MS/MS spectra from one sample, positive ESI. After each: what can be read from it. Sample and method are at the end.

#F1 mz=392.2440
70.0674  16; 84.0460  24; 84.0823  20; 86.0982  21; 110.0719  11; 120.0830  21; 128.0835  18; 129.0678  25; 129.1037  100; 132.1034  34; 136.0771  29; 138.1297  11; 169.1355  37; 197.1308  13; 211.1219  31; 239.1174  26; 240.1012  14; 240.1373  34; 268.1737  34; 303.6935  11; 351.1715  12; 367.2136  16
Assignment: Formula: undetermined. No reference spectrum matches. RT = 2.6 min

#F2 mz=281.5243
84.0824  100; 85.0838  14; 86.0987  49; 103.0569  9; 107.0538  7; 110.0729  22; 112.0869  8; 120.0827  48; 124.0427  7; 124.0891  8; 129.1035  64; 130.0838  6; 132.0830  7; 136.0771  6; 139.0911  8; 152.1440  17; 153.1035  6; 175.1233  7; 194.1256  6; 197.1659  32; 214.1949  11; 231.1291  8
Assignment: Formula: undetermined. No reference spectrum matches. RT = 2.6 min

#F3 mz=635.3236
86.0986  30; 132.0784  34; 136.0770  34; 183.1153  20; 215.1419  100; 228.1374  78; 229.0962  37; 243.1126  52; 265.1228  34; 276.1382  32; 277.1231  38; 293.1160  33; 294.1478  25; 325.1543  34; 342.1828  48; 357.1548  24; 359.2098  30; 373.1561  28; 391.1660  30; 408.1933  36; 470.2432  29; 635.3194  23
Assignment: Formula candidates: C38H43N4O5+ (score 0.11, explains 96%). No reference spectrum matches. RT = 2.6 min

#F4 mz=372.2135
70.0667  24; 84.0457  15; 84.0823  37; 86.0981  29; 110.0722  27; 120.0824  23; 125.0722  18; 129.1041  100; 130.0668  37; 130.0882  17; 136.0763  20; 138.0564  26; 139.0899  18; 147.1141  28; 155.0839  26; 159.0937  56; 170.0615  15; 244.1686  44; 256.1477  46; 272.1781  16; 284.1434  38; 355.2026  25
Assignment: Tentative composition C17H30N3O6+. This scan alone may not settle the call. Much of the strong signal is not assigned to this ion. RT = 2.7 min

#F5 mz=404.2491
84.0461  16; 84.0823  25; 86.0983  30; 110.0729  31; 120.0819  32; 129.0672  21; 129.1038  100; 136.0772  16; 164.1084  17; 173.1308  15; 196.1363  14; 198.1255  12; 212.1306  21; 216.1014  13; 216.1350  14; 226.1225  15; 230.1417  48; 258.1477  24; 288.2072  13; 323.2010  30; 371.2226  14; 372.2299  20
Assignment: Fragments with one fitting formula: 164.1084 C10H14NO+. Formula: undetermined. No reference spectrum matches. RT = 2.7 min

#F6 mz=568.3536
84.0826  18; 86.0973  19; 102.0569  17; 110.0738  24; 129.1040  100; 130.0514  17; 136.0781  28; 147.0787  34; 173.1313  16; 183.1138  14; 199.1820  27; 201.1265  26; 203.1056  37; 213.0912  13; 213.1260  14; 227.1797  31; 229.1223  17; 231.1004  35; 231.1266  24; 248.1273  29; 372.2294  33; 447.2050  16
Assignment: Fragments with one fitting formula: 86.0973 C5H12N+. Often a marker: 86.0973 (leucine or isoleucine immonium); isomers are possible. Formula: undetermined. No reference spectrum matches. RT = 2.8 min

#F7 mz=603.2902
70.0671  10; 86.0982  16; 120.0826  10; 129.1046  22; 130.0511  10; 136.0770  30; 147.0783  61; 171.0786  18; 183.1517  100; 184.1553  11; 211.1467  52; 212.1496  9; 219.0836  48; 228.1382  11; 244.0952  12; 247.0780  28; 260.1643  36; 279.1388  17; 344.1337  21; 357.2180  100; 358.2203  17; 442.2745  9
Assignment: Fragments with one fitting formula: 130.0511 C5H8NO3+. Formula: undetermined. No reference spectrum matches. RT = 2.8 min

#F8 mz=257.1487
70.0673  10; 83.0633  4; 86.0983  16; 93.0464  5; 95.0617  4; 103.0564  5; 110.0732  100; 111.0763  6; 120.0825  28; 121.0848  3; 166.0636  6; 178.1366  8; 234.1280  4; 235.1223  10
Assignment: Tentative composition C12H21N2O4+. The call may need more than this one scan. Estimated probability 0.54. RT = 2.8 min

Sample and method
Organism or sample type: Mus musculus
Instrument: impact
Method: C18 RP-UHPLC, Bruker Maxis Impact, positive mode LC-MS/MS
Keywords: GNPS, Metabolomics, mus musculus
Repository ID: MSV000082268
